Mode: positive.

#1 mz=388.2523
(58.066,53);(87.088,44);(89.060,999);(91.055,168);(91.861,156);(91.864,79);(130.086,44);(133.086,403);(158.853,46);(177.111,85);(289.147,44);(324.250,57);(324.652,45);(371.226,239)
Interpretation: Tentatively Octaethylene glycol, OCCOCCOCCOCCOCCOCCOCCOCCO (C16H34O9, [M+NH4]+). Confidence 0.62. Elutes at 1.6 min. Collision energy 35.
Assigned peaks: 89.060 = C4H9O2+; 91.055 = C7H7+; 133.086 = C6H13O3+; 177.111 = C8H17O4+
Ranked candidates for C16H34O9 [M+NH4]+: Octaethylene glycol, OCCOCCOCCOCCOCCOCCOCCOCCO: 0.62; something else: 0.38

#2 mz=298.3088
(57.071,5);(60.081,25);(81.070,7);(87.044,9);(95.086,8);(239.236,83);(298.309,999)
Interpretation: Ion C19H40NO+, likely [M]+ of C19H40NO; structure open. Confidence 0.70. Elutes at 1.6 min. Collision energy 35.
Assigned peaks: 57.071 = C4H9+; 60.081 = C3H10N+; 81.070 = C6H9+; 95.086 = C7H11+; 239.236 = C16H31O+; 298.309 = C19H40NO+ (precursor)
Ranked candidates for C19H40NO [M]+: trimethyl(5-oxohexadecyl)azanium, CCCCCCCCCCCC(=O)CCCC[N+](C)(C)C: 0.13; CCCCCCCCCCCCC(=O)CCC[N+](C)(C)C (in silico): 0.06; something else: 0.81

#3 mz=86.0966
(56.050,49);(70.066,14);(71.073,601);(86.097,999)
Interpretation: Tentative composition C5H12N+. Confidence 0.84. Elutes at 1.7 min. Collision energy 35.
Assigned peaks: 56.050 = C3H6N+; 86.097 = C5H12N+ (precursor)
Ranked candidates: n,n,n-trimethylethenaminium, C=C[N+](C)(C)C as [M]+: 0.17; diethyl(methanidylidene)azanium, [CH-]=[N+](CC)CC as [M+H]+: 0.07; N-ethenyl-N-methylethanamine, C=CN(C)CC as [M+H]+: 0.03; something else: 0.73

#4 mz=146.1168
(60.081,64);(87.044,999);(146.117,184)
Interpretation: Tentatively Acetylcholine, CC(=O)OCC[N+](C)(C)C (C7H16NO2, [M]+). Class: Organonitrogen compounds. Confidence 0.52. Elutes at 1.9 min. Collision energy 35.
Assigned peaks: 60.081 = C3H10N+; 87.044 = C4H7O2+; 146.117 = C7H16NO2+ (precursor)
Ranked candidates for C7H16NO2 [M]+: Acetylcholine, CC(=O)OCC[N+](C)(C)C: 0.52; Deoxycarnitine, C[N+](C)(C)CCCC(=O)O: 0.05; something else: 0.43

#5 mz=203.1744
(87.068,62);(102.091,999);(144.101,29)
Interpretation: Tentative composition C10H23N2O2+. Confidence 0.83. Elutes at 1.9 min. Collision energy 35.
Assigned peaks: 102.091 = C5H12NO+

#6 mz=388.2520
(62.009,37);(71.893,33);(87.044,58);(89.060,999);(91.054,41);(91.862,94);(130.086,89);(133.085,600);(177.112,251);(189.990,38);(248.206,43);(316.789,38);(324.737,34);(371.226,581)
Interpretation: Tentatively Octaethylene glycol, OCCOCCOCCOCCOCCOCCOCCOCCO (C16H34O9, [M+NH4]+). Class: Organooxygen compounds. Confidence 0.67. Elutes at 2.0 min. Collision energy 35.
Assigned peaks: 87.044 = C4H7O2+; 89.060 = C4H9O2+; 91.054 = C7H7+; 133.085 = C6H13O3+; 177.112 = C8H17O4+
Ranked candidates for C16H34O9 [M+NH4]+: Octaethylene glycol, OCCOCCOCCOCCOCCOCCOCCOCCO: 0.67; something else: 0.33

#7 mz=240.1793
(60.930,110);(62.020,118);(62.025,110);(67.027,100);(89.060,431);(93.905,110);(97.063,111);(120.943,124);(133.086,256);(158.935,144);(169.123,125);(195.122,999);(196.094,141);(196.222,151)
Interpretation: Tentative composition C10H26NO5+. The call may need more than this one scan. Confidence 0.79. Elutes at 2.0 min. Collision energy 35.
Assigned peaks: 89.060 = C4H9O2+; 169.123 = C10H17O2+; 195.122 = C8H19O5+
Ranked candidates for C10H22O5 [M+NH4]+: 3,6,9,12-Tetraoxatetradecan-1-ol, CCOCCOCCOCCOCCO: 0.36; something else: 0.64

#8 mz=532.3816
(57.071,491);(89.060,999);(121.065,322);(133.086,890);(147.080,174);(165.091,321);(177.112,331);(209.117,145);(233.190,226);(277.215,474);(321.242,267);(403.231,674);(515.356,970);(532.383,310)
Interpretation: Tentatively CC(C)(C)CC(C)(C)c1ccc(OCCOCCOCCOCCOCCOCCOCCO)cc1 or a related isomer (C28H50O8, [M+NH4]+). Class: Benzene and substituted derivatives. Confidence 0.52. Elutes at 2.0 min. Collision energy 35.
Assigned peaks: 57.071 = C4H9+; 121.065 = C8H9O+; 147.080 = C10H11O+; 165.091 = C10H13O2+; 209.117 = C12H17O3+; 233.190 = C16H25O+; 277.215 = C18H29O2+; 403.231 = C20H35O8+; 515.356 = C28H51O8+; 532.383 = C28H54NO8+ (precursor)
Ranked candidates for C28H50O8 [M+NH4]+: CC(C)(C)CC(C)(C)c1ccc(OCCOCCOCCOCCOCCOCCOCCO)cc1: 0.43; something else: 0.57

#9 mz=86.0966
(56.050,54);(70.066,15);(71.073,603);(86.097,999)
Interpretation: Tentative composition C5H12N+. Confidence 0.84. Elutes at 2.1 min. Collision energy 35.
Assigned peaks: 56.050 = C3H6N+; 86.097 = C5H12N+ (precursor)
Ranked candidates: n,n,n-trimethylethenaminium, C=C[N+](C)(C)C as [M]+: 0.17; diethyl(methanidylidene)azanium, [CH-]=[N+](CC)CC as [M+H]+: 0.07; N-ethenyl-N-methylethanamine, C=CN(C)CC as [M+H]+: 0.03; something else: 0.73

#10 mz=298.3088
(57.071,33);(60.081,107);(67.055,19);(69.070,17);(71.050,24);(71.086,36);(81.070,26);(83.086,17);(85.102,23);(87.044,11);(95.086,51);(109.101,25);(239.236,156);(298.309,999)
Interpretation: Ion C19H40NO+, likely [M]+ of C19H40NO; structure open. Confidence 0.76. Elutes at 2.2 min. Collision energy 35.
Assigned peaks: 57.071 = C4H9+; 60.081 = C3H10N+; 67.055 = C5H7+; 69.070 = C5H9+; 71.050 = C4H7O+; 71.086 = C5H11+; 81.070 = C6H9+; 83.086 = C6H11+; 85.102 = C6H13+; 95.086 = C7H11+; 109.101 = C8H13+; 239.236 = C16H31O+; 298.309 = C19H40NO+ (precursor)
Ranked candidates for C19H40NO [M]+: CCCCCCCCCCCCC(=O)CCC[N+](C)(C)C (in silico): 0.15; trimethyl(5-oxohexadecyl)azanium, CCCCCCCCCCCC(=O)CCCC[N+](C)(C)C: 0.05; something else: 0.80

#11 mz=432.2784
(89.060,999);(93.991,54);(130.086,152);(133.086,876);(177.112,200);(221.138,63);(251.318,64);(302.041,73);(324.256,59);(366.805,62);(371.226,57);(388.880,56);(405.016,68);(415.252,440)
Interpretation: [M+NH4]+ of C18H38O10, probably Nonaethylene glycol, OCCOCCOCCOCCOCCOCCOCCOCCOCCO. Class: Organooxygen compounds. Confidence 0.74. Elutes at 2.3 min. Collision energy 35.
Assigned peaks: 89.060 = C4H9O2+ (*CCOCCO); 133.086 = C6H13O3+ (*CCOCCOCCO); 177.112 = C8H17O4+ (*CCOCCOCCOCCO); 221.138 = C10H21O5+ (*CCOCCOCCOCCOCCO)
Ranked candidates for C18H38O10 [M+NH4]+: Nonaethylene glycol, OCCOCCOCCOCCOCCOCCOCCOCCOCCO: 0.74; something else: 0.26

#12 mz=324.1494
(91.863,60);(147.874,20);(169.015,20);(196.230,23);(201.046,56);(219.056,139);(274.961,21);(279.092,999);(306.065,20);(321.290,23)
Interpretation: Candidate ion formulas, none certain: C19H19FN3O+ (score 0.10, explains 34%). Neutral losses: C2H7N to 279.092. Elutes at 2.5 min. Collision energy 35.

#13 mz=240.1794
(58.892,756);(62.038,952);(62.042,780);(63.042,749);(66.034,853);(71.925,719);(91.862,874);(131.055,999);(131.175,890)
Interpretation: Ion formula C10H26NO5+; adduct and structure open. This scan alone may not settle the call. Much of the strong signal is not assigned to this ion. Elutes at 2.5 min. Collision energy 35.

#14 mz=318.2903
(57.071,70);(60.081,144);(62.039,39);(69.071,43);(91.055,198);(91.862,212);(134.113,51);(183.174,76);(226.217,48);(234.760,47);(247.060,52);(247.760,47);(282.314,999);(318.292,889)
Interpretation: Candidate ion formulas, none certain: C19H41ClN+ (score 0.10, explains 33%). Neutral losses: HCl to 282.314. Elutes at 2.6 min. Collision energy 35.

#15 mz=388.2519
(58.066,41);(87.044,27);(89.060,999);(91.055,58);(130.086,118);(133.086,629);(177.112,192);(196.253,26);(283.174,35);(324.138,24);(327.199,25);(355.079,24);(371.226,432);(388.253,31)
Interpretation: Tentatively Octaethylene glycol, OCCOCCOCCOCCOCCOCCOCCOCCO (C16H34O9, [M+NH4]+). Class: Organooxygen compounds. Confidence 0.67. Elutes at 2.6 min. Collision energy 35.
Assigned peaks: 89.060 = C4H9O2+; 91.055 = C7H7+; 133.086 = C6H13O3+; 177.112 = C8H17O4+; 371.226 = C16H35O9+; 388.253 = C16H38NO9+ (precursor)
Ranked candidates for C16H34O9 [M+NH4]+: Octaethylene glycol, OCCOCCOCCOCCOCCOCCOCCOCCO: 0.67; something else: 0.33

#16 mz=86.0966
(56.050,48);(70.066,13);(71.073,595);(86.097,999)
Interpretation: Tentative composition C5H12N+. Confidence 0.84. Elutes at 2.6 min. Collision energy 35.
Assigned peaks: 56.050 = C3H6N+; 86.097 = C5H12N+ (precursor)
Ranked candidates: n,n,n-trimethylethenaminium, C=C[N+](C)(C)C as [M]+: 0.17; diethyl(methanidylidene)azanium, [CH-]=[N+](CC)CC as [M+H]+: 0.07; N-ethenyl-N-methylethanamine, C=CN(C)CC as [M+H]+: 0.03; something else: 0.73

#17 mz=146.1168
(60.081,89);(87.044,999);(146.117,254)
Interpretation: Tentatively Acetylcholine, CC(=O)OCC[N+](C)(C)C (C7H16NO2, [M]+). Class: Organonitrogen compounds. Confidence 0.52. Elutes at 2.7 min. Collision energy 35.
Assigned peaks: 60.081 = C3H10N+; 87.044 = C4H7O2+; 146.117 = C7H16NO2+ (precursor)
Ranked candidates for C7H16NO2 [M]+: Acetylcholine, CC(=O)OCC[N+](C)(C)C: 0.52; Deoxycarnitine, C[N+](C)(C)CCCC(=O)O: 0.05; something else: 0.43

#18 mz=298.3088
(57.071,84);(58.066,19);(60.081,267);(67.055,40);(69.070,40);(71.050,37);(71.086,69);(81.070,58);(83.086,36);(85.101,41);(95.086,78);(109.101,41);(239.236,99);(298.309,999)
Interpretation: Ion C19H40NO+, likely [M]+ of C19H40NO; structure open. Confidence 0.76. Elutes at 2.8 min. Collision energy 35.
Assigned peaks: 57.071 = C4H9+; 58.066 = C3H8N+; 60.081 = C3H10N+; 67.055 = C5H7+; 69.070 = C5H9+; 71.050 = C4H7O+; 71.086 = C5H11+; 81.070 = C6H9+; 83.086 = C6H11+; 85.101 = C6H13+; 95.086 = C7H11+; 109.101 = C8H13+; 239.236 = C16H31O+; 298.309 = C19H40NO+ (precursor)
Ranked candidates for C19H40NO [M]+: CCCCCCCCCCCCC(=O)CCC[N+](C)(C)C (in silico): 0.15; trimethyl(5-oxohexadecyl)azanium, CCCCCCCCCCCC(=O)CCCC[N+](C)(C)C: 0.05; something else: 0.80

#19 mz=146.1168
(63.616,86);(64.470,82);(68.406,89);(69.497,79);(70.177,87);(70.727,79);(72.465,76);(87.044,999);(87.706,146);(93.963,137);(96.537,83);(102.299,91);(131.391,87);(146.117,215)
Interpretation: Tentatively Acetylcholine, CC(=O)OCC[N+](C)(C)C (C7H16NO2, [M]+). Class: Organonitrogen compounds. This scan alone may not settle the call. Confidence 0.66. Elutes at 2.8 min. Collision energy 35.
Assigned peaks: 87.044 = C4H7O2+; 146.117 = C7H16NO2+ (precursor)
Ranked candidates for C7H16NO2 [M]+: Acetylcholine, CC(=O)OCC[N+](C)(C)C: 0.66; Deoxycarnitine, C[N+](C)(C)CCCC(=O)O: 0.05; something else: 0.29

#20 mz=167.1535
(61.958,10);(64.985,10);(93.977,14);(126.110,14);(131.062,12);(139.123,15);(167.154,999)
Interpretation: Ion formula C10H19N2+; adduct and structure open. This scan alone may not settle the call. Elutes at 2.9 min. Collision energy 35.

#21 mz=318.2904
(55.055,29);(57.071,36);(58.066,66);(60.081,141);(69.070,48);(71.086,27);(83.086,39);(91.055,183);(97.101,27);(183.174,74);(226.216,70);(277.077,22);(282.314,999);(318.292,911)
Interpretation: Candidate ion formulas, none certain: C19H41ClN+ (score 0.18, explains 50%). Neutral losses: HCl to 282.314. Elutes at 3.0 min. Collision energy 35.

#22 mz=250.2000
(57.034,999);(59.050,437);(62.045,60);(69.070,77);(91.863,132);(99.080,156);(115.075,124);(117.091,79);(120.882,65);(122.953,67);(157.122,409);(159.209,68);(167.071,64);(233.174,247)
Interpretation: Ion C12H28NO4+, likely [M+NH4]+ of C12H24O4; structure open. Confidence 0.84. Elutes at 3.1 min. Collision energy 35.
Assigned peaks: 57.034 = C3H5O+; 59.050 = C3H7O+; 69.070 = C5H9+; 99.080 = C6H11O+; 115.075 = C6H11O2+; 117.091 = C6H13O2+; 157.122 = C9H17O2+; 233.174 = C12H25O4+

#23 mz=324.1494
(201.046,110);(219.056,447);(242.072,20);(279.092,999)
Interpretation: Tentative composition C20H23NOP+. Confidence 0.59. Elutes at 3.1 min. Collision energy 35.
Assigned peaks: 201.046 = C12H10OP+; 279.092 = C18H16OP+

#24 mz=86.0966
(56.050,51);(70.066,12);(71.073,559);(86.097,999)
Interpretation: Tentative composition C5H12N+. Confidence 0.84. Elutes at 3.4 min. Collision energy 35.
Assigned peaks: 56.050 = C3H6N+; 86.097 = C5H12N+ (precursor)
Ranked candidates: n,n,n-trimethylethenaminium, C=C[N+](C)(C)C as [M]+: 0.17; diethyl(methanidylidene)azanium, [CH-]=[N+](CC)CC as [M+H]+: 0.07; N-ethenyl-N-methylethanamine, C=CN(C)CC as [M+H]+: 0.03; something else: 0.73

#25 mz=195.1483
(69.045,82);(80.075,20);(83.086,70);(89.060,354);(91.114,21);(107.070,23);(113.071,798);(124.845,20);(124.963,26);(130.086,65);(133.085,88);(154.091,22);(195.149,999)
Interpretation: No confident match or formula. Elutes at 3.5 min. Collision energy 35.

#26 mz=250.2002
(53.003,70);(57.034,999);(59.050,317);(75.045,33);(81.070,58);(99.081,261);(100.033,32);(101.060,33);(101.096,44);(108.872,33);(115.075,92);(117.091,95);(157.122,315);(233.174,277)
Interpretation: Ion C12H28NO4+, likely [M+NH4]+ of C12H24O4; structure open. Confidence 0.86. Elutes at 3.5 min. Collision energy 35.
Assigned peaks: 53.003 = C3HO+; 57.034 = C3H5O+; 59.050 = C3H7O+; 81.070 = C6H9+; 99.081 = C6H11O+; 101.096 = C6H13O+; 115.075 = C6H11O2+; 117.091 = C6H13O2+; 157.122 = C9H17O2+; 233.174 = C12H25O4+

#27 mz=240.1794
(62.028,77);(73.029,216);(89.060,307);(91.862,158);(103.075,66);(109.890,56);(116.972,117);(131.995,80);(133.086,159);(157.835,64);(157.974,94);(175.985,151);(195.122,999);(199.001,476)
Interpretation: Tentative composition C10H26NO5+. The call may need more than this one scan. Confidence 0.71. Elutes at 3.6 min. Collision energy 35.
Assigned peaks: 73.029 = C3H5O2+; 89.060 = C4H9O2+; 103.075 = C5H11O2+; 195.122 = C8H19O5+
Ranked candidates for C10H22O5 [M+NH4]+: Tetraglyme, COCCOCCOCCOCCOC: 0.18; something else: 0.82

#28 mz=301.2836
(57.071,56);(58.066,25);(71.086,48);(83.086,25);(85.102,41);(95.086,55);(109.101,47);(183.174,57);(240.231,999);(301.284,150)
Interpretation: [M+H]+ of C17H36N2O2; probably lauramidopropyl dimethylamine oxide, CCCCCCCCCCCC(=O)NCCC[N+](C)(C)[O-] or a near isomer. Class: Fatty Acyls. Confidence 0.77. Elutes at 3.6 min. Collision energy 35.
Assigned peaks: 57.071 = C4H9+; 71.086 = C5H11+; 85.102 = C6H13+; 95.086 = C7H11+; 109.101 = C8H13+; 183.174 = C12H23O+; 240.231 = C15H30NO+; 301.284 = C17H37N2O2+ (precursor)
Ranked candidates for C17H36N2O2 [M+H]+: lauramidopropyl dimethylamine oxide, CCCCCCCCCCCC(=O)NCCC[N+](C)(C)[O-]: 0.77; something else: 0.23

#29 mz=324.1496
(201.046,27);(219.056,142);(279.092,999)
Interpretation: Tentative composition C20H23NOP+. Confidence 0.59. Elutes at 3.7 min. Collision energy 35.
Assigned peaks: 279.092 = C18H16OP+

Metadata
Acquired on: Thermo Q Exactive Orbitrap
Study design: Metabolite changes in the tectum of Xenopus laevis frogs were profiled after optic nerve crush injury, compared with sham surgery and uninjured controls. Tecta were collected 12 and 27 days after injury, with 3 tecta pooled per sample.
Method: HILIC, positive ion mode
Run type: blank
Title: Metabolomic analysis of Axon Regeneration in Xenopus laevis Tectum
